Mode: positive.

MsmsSpectrum(id="F1", precursor_mz=494.3486, charge="1+", ms2=[(57.070, 56, "C4H9+"), (67.055, 16, "C5H7+"), (69.070, 14, "C5H9+"), (71.086, 43, "C5H11+"), (81.070, 37, "C6H9+"), (83.086, 23, "C6H11+"), (85.101, 16, "C6H13+"), (89.060, 15), (95.086, 53, "C7H11+"), (109.101, 29, "C8H13+"), (211.076, 29, "C14H11O2+"), (255.102, 100, "C16H15O3+"), (256.105, 21), (259.243, 14, "C19H31+")])
Call: Best ion formula, uncertain: C28H48NO6+. (p = 0.55). Retention time: 6.8 min.

MsmsSpectrum(id="F2", precursor_mz=686.4628, charge="1+", ms2=[(57.070, 20, "C4H9+"), (71.086, 17, "C5H11+"), (81.070, 13, "C6H9+"), (83.049, 14, "C5H7O+"), (85.101, 11, "C6H13+"), (95.086, 20, "C7H11+"), (107.049, 27, "C7H7O+"), (149.060, 20, "C9H9O2+"), (163.112, 16, "C11H15O+"), (219.175, 28, "C15H23O+"), (279.123, 100, "C15H19O5+"), (280.126, 14), (335.186, 14, "C19H27O5+"), (445.186, 21, "C24H29O8+")])
Call: Likely formula C40H60O8 ([M+NH4]+, ion C40H64NO8+). Likely class: Benzene and substituted derivatives. (p = 0.83). Retention time: 6.7 min.
Ranked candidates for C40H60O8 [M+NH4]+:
- CC(C)(C)c1cc(CCC(=O)OCC2(COC(=O)CCc3cc(C(C)(C)C)c(O)c(C(C)(C)C)c3)COCOC2)cc(C(C)(C)C)c1O (in silico), p=0.14
- CC(COC=O)(COC(=O)CCc1cc(C(C)(C)C)c(O)c(C(C)(C)C)c1)COC(=O)CCc1cc(C(C)(C)C)c(O)c(C(C)(C)C)c1, p=0.05
- something else, p=0.81

MsmsSpectrum(id="F3", precursor_mz=628.5510, charge="1+", ms2=[(57.070, 70, "C4H9+"), (71.086, 64, "C5H11+"), (81.070, 47, "C6H9+"), (85.101, 33, "C6H13+"), (95.086, 77, "C7H11+"), (109.101, 31, "C8H13+"), (155.143, 28, "C10H19O+"), (248.128, 50), (266.139, 100), (267.142, 36), (284.150, 32), (383.316, 33, "C23H43O4+"), (411.347, 77, "C25H47O4+"), (439.379, 51, "C27H51O4+")])
Call: The ion is C37H74NO6+. Likely class: Glycerolipids. (p = 1.00). Retention time: 7.1 min.

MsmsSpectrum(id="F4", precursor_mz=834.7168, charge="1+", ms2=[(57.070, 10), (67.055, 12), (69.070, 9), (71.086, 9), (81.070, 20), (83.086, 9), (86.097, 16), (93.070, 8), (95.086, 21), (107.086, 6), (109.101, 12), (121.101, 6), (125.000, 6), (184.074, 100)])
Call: Fragments with one fitting formula: 121.101 C9H13+, 109.101 C8H13+, 107.086 C8H11+, 95.086 C7H11+, 93.070 C7H9+, 86.097 C5H12N+, 83.086 C6H11+, 81.070 C6H9+, 71.086 C5H11+, 69.070 C5H9+, 67.055 C5H7+, 57.070 C4H9+. No formula scored well. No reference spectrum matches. Retention time: 6.9 min.

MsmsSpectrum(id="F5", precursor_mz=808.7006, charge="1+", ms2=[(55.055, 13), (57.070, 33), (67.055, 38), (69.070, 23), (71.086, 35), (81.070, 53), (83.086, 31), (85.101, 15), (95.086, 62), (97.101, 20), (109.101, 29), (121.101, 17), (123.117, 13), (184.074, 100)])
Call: Fragments with one fitting formula: 123.117 C9H15+, 121.101 C9H13+, 109.101 C8H13+, 97.101 C7H13+, 95.086 C7H11+, 85.101 C6H13+, 83.086 C6H11+, 81.070 C6H9+, 71.086 C5H11+, 69.070 C5H9+, 67.055 C5H7+, 57.070 C4H9+, 55.055 C4H7+. No formula scored well. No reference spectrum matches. Retention time: 8.1 min.

MsmsSpectrum(id="F6", precursor_mz=724.6088, charge="1+", ms2=[(57.070, 72, "C4H9+"), (67.055, 59, "C5H7+"), (69.070, 34, "C5H9+"), (71.086, 44, "C5H11+"), (81.070, 93, "C6H9+"), (83.086, 31, "C6H11+"), (85.101, 28, "C6H13+"), (93.070, 22, "C7H9+"), (95.086, 100, "C7H11+"), (109.101, 52, "C8H13+"), (123.117, 26, "C9H15+"), (282.149, 24, "C18H20NO2+"), (346.165, 40), (364.176, 39)])
Call: Best ion formula, uncertain: C43H82NO7+. (p = 0.59). Retention time: 7.0 min.

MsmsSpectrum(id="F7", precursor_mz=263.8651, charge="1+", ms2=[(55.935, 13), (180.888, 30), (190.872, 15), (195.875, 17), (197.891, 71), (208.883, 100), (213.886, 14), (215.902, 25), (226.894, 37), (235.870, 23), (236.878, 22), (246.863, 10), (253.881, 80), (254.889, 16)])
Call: Likely inorganic or metal-containing ion. (p = 0.65). Retention time: 8.7 min.

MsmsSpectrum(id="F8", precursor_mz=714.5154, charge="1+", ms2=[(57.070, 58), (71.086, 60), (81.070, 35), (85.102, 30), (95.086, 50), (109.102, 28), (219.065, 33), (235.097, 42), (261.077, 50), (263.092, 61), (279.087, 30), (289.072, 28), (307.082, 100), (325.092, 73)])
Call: Fragments with one fitting formula: 109.102 C8H13+, 95.086 C7H11+, 85.102 C6H13+, 81.070 C6H9+, 71.086 C5H11+, 57.070 C4H9+. No formula scored well. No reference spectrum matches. Retention time: 7.4 min.

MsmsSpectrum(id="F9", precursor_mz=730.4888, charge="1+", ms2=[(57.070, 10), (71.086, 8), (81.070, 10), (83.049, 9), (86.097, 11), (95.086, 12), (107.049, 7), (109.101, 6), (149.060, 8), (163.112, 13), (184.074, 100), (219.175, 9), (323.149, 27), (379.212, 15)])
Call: Tentative formulas, best first: C42H68NO9+ (93% of fragment height). Top candidate: [M+H]+ of C42H67NO9. Under C42H68NO9+: peaks explained: 379.212 C21H31O6+, 323.149 C17H23O6+, 219.175 C15H23O+, 163.112 C11H15O+, 149.060 C9H9O2+, 109.101 C8H13+, 107.049 C7H7O+, 95.086 C7H11+, 86.097 C5H12N+, 83.049 C5H7O+, 81.070 C6H9+, 71.086 C5H11+, 57.070 C4H9+. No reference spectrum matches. Retention time: 6.7 min.

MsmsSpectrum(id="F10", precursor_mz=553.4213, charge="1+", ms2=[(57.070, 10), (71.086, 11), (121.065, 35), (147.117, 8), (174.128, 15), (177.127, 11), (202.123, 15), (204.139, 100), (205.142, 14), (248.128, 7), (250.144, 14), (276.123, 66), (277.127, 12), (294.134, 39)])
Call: Tentative formulas, best first: C31H57N2O6+ (88% of fragment height). Top candidate: [M+NH4]+ of C31H53NO6. Under C31H57N2O6+: fragment formulas: 294.134 C15H20NO5+, 276.123 C15H18NO4+, 250.144 C14H20NO3+, 248.128 C14H18NO3+, 204.139 C13H18NO+, 202.123 C13H16NO+, 177.127 C12H17O+, 174.128 C12H16N+, 147.117 C11H15+, 121.065 C8H9O+, 71.086 C5H11+, 57.070 C4H9+. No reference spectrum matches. Retention time: 6.7 min.

MsmsSpectrum(id="F11", precursor_mz=598.5046, charge="1+", ms2=[(57.070, 20, "C4H9+"), (67.055, 8, "C5H7+"), (71.086, 14, "C5H11+"), (81.070, 25, "C6H9+"), (93.070, 7, "C7H9+"), (95.086, 21, "C7H11+"), (109.065, 49, "C7H9O+"), (109.101, 11, "C8H13+"), (181.050, 100, "C9H9O4+"), (182.053, 8), (199.060, 38, "C9H11O5+"), (285.243, 24, "C17H33O3+"), (313.274, 10, "C19H37O3+"), (411.347, 7, "C25H47O4+")])
Call: Best ion formula, uncertain: C35H68NO6+. (p = 0.57). Retention time: 8.1 min.

MsmsSpectrum(id="F12", precursor_mz=487.3341, charge="1+", ms2=[(57.070, 27, "C4H9+"), (71.086, 15, "C5H11+"), (123.081, 17), (149.060, 15), (167.070, 15), (169.086, 14), (185.081, 16), (195.065, 42), (197.081, 56), (263.083, 39, "C14H16O3P+"), (319.146, 62, "C18H24O3P+"), (375.209, 100, "C22H32O3P+"), (376.212, 25), (431.271, 18, "C26H40O3P+ (loss of C4H8)")])
Call: Best ion formula, uncertain: C30H48O3P+. Likely class: Benzene and substituted derivatives. (p = 0.57). Retention time: 7.4 min.

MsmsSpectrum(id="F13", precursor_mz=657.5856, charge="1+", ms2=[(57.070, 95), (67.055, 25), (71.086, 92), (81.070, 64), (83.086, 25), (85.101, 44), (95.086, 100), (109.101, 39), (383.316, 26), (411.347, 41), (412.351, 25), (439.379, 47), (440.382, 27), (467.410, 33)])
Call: Best ion formula, uncertain: C39H78NO6+. Retention time: 6.8 min.

MsmsSpectrum(id="F14", precursor_mz=754.6185, charge="1+", ms2=[(57.070, 23, "C4H9+"), (71.086, 26, "C5H11+"), (81.070, 16, "C6H9+"), (95.086, 23, "C7H11+"), (109.101, 12, "C8H13+"), (153.055, 12, "C8H9O3+"), (163.076, 34, "C10H11O2+"), (181.050, 78, "C9H9O4+"), (181.086, 12, "C10H13O3+"), (207.065, 18, "C11H11O4+"), (209.081, 36, "C11H13O4+"), (235.060, 21, "C12H11O5+"), (253.071, 100, "C12H13O6+"), (254.074, 12)])
Call: Best ion formula, uncertain: C44H84NO8+. This ion alone may not settle the call. (p = 0.71). Retention time: 7.4 min.

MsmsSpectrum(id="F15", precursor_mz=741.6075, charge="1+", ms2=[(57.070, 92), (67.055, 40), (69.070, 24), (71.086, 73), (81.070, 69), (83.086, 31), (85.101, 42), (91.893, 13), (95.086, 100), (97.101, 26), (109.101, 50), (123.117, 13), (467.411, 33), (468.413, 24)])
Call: Fragments with one fitting formula: 123.117 C9H15+, 109.101 C8H13+, 97.101 C7H13+, 95.086 C7H11+, 85.101 C6H13+, 83.086 C6H11+, 81.070 C6H9+, 71.086 C5H11+, 69.070 C5H9+, 67.055 C5H7+, 57.070 C4H9+. No formula scored well. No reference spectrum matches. Retention time: 8.2 min.

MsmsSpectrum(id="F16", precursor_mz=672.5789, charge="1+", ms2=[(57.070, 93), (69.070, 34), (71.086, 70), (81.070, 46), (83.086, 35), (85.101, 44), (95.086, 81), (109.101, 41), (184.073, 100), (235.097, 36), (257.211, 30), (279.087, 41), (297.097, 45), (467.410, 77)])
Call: Fragments with one fitting formula: 109.101 C8H13+, 95.086 C7H11+, 85.101 C6H13+, 83.086 C6H11+, 81.070 C6H9+, 71.086 C5H11+, 69.070 C5H9+, 57.070 C4H9+. No formula scored well. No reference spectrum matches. Retention time: 6.8 min.

MsmsSpectrum(id="F17", precursor_mz=835.6663, charge="1+", ms2=[(57.070, 25, "C4H9+"), (67.055, 26, "C5H7+"), (69.070, 17, "C5H9+"), (71.086, 19, "C5H11+"), (79.054, 12, "C6H7+"), (81.070, 40, "C6H9+"), (83.086, 19, "C6H11+"), (86.097, 96, "C5H12N+"), (93.070, 15, "C7H9+"), (95.086, 44, "C7H11+"), (109.101, 19, "C8H13+"), (121.101, 14, "C9H13+"), (146.982, 64, "C2H5NaO4P+"), (184.074, 100)])
Call: Best ion formula, uncertain: C47H93N2NaO6P+. (p = 0.65). Retention time: 6.6 min.

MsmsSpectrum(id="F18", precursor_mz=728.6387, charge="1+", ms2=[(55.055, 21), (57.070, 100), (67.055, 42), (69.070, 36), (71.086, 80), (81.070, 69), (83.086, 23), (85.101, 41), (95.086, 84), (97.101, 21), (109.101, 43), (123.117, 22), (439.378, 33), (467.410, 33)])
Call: Fragments with one fitting formula: 123.117 C9H15+, 109.101 C8H13+, 97.101 C7H13+, 95.086 C7H11+, 85.101 C6H13+, 83.086 C6H11+, 81.070 C6H9+, 71.086 C5H11+, 69.070 C5H9+, 67.055 C5H7+, 57.070 C4H9+. Tentative formulas, best first: C43H86NO7+ (93% of fragment height). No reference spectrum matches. Retention time: 7.2 min.

MsmsSpectrum(id="F19", precursor_mz=698.5928, charge="1+", ms2=[(57.070, 65, "C4H9+"), (67.055, 38, "C5H7+"), (69.070, 48, "C5H9+"), (71.086, 63, "C5H11+"), (81.070, 83, "C6H9+"), (83.086, 42, "C6H11+"), (85.101, 39, "C6H13+"), (95.086, 100, "C7H11+"), (97.101, 27, "C7H13+"), (109.101, 53, "C8H13+"), (123.117, 28, "C9H15+"), (135.117, 25, "C10H15+"), (467.410, 24, "C29H55O4+"), (493.426, 41, "C31H57O4+")])
Call: Best ion formula, uncertain: C41H80NO7+. Retention time: 6.6 min.

MsmsSpectrum(id="F20", precursor_mz=612.4480, charge="1+", ms2=[(57.070, 8, "C4H9+"), (121.065, 8, "C8H9O+"), (161.096, 12, "C11H13O+"), (189.091, 22, "C12H13O2+"), (205.086, 17, "C12H13O3+"), (207.102, 22, "C12H15O3+"), (217.086, 10, "C13H13O3+"), (233.081, 44, "C13H13O4+"), (235.097, 47, "C13H15O4+"), (251.092, 13, "C13H15O5+"), (261.076, 28, "C14H13O5+"), (279.087, 100, "C14H15O6+"), (280.090, 13), (297.097, 48, "C14H17O7+")])
Call: Best ion formula, uncertain: C34H62NO8+. (p = 0.54). Retention time: 7.3 min.

MsmsSpectrum(id="F21", precursor_mz=842.7249, charge="1+", ms2=[(57.070, 43, "C4H9+"), (67.055, 58, "C5H7+"), (69.070, 24, "C5H9+"), (71.086, 32, "C5H11+"), (79.054, 30, "C6H7+"), (81.070, 75, "C6H9+"), (83.086, 24, "C6H11+"), (93.070, 36, "C7H9+"), (95.086, 100, "C7H11+"), (105.070, 21, "C8H9+"), (107.086, 23, "C8H11+"), (109.101, 46, "C8H13+"), (121.101, 28, "C9H13+"), (123.117, 23, "C9H15+")])
Call: Best ion formula, uncertain: C53H96NO6+. Retention time: 8.1 min.

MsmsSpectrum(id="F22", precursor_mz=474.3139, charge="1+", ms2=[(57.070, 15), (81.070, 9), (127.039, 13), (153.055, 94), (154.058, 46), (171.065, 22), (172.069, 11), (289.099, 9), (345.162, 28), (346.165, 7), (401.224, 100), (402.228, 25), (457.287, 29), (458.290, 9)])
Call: Best ion formula, uncertain: C28H45NO3P+. This ion alone may not settle the call. Retention time: 6.9 min.

MsmsSpectrum(id="F23", precursor_mz=628.5511, charge="1+", ms2=[(57.070, 30, "C4H9+"), (71.086, 32, "C5H11+"), (81.070, 25, "C6H9+"), (85.101, 18, "C6H13+"), (95.086, 35, "C7H11+"), (109.101, 15, "C8H13+"), (205.086, 26, "C12H13O3+"), (233.081, 21), (251.092, 64), (269.102, 100), (308.149, 37), (383.316, 16, "C23H43O4+"), (411.347, 37, "C25H47O4+"), (439.379, 24, "C27H51O4+")])
Call: The ion is C37H74NO6+. Likely class: Glycerolipids. (p = 1.00). Retention time: 6.7 min.

MsmsSpectrum(id="F24", precursor_mz=754.6565, charge="1+", ms2=[(57.070, 61, "C4H9+"), (67.055, 53, "C5H7+"), (69.070, 35, "C5H9+"), (71.086, 58, "C5H11+"), (81.070, 85, "C6H9+"), (83.086, 45, "C6H11+"), (85.101, 34, "C6H13+"), (93.070, 23, "C7H9+"), (95.086, 100, "C7H11+"), (97.101, 26, "C7H13+"), (109.101, 46, "C8H13+"), (123.117, 23, "C9H15+"), (135.117, 25, "C10H15+"), (146.982, 47)])
Call: Best ion formula, uncertain: C45H88NO7+. (p = 0.68). Retention time: 6.5 min.

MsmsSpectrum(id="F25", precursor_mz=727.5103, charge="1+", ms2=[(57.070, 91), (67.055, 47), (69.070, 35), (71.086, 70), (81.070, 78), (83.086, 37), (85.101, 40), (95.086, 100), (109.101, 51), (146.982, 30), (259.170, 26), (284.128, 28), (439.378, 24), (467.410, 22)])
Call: A weak lead: PC 30:1, C38H74NO8P, [M+Na]+. What was isolated is the M+1 isotope of that ion. (p = 0.54). Retention time: 6.7 min.

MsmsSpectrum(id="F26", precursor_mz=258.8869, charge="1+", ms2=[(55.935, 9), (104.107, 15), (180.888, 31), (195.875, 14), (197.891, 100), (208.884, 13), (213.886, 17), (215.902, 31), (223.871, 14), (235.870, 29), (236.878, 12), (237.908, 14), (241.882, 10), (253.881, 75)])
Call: Likely inorganic or metal-containing ion. (p = 0.80). Retention time: 8.8 min.

MsmsSpectrum(id="F27", precursor_mz=436.3999, charge="1+", ms2=[(57.070, 100, "C4H9+"), (59.050, 50, "C3H7O+"), (71.086, 83, "C5H11+"), (81.070, 8, "C6H9+"), (85.101, 66, "C6H13+"), (89.060, 63), (95.086, 12, "C7H11+"), (99.117, 7, "C7H15+"), (117.091, 16, "C6H13O2+"), (133.086, 31), (195.123, 11, "C8H19O5+"), (239.149, 18), (285.279, 8), (419.373, 9, "C24H51O5+ (loss of NH3)")])
Call: Tentatively CCCCCCCCCCCCOCC(C)OCC(C)OCC(C)OCC(C)O or a related isomer (C24H50O5, [M+NH4]+). Likely class: Organooxygen compounds. (p = 0.55). Retention time: 6.9 min.
Ranked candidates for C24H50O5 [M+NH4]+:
- CCCCCCCCCCCCOCC(C)OCC(C)OCC(C)OCC(C)O, p=0.55
- 2-[2-[2-(2-dodecoxypropoxy)propoxy]propoxy]propan-1-ol, CCCCCCCCCCCCOC(C)COC(C)COC(C)COC(C)CO, p=0.21
- something else, p=0.24

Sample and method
Source: Mus musculus
Mass spectrometer: Q Exactive
This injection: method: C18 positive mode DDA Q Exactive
Dataset: Maternal Infant Mouse Antibiotics
Tags: antibiotics, milk
